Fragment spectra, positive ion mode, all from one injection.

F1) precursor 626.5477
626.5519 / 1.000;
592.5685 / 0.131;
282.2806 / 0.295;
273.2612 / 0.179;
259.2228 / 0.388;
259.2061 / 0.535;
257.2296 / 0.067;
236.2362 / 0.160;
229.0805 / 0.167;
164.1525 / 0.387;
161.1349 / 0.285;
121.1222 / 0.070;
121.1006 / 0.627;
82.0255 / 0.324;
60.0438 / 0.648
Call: Fragments with one fitting formula: 121.1006 C9H13+, 60.0438 C2H6NO+. Retention 781 s.

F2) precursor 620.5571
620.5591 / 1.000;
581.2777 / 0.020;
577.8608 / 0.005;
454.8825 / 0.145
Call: Ion formula probably C37H75NNaO4+. Another ion of the same compound would help confirm this. Retention 781 s.

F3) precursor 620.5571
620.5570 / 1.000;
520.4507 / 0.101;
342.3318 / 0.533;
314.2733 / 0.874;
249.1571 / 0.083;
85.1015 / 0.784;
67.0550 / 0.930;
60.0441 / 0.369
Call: Tentatively the lipid Cer 37:0;O3 (C37H75NO4, [M+Na]+). Another ion of the same compound would help confirm this. Confidence 0.65. Retention 781 s.
Peaks: m/z 60.0441 C2H6NO+; m/z 67.0550 C5H7+; m/z 85.1015 C6H13+; m/z 620.5570 C37H75NNaO4+ (precursor)

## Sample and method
Organism or sample type: Tunicata
Mass spectrometer: 6545 Q-TOF LC/MS
Preparation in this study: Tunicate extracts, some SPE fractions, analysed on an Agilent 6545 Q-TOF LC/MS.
Material: tunicate
Method: Agilent 6545 Q-TOF LC/MS
Dataset: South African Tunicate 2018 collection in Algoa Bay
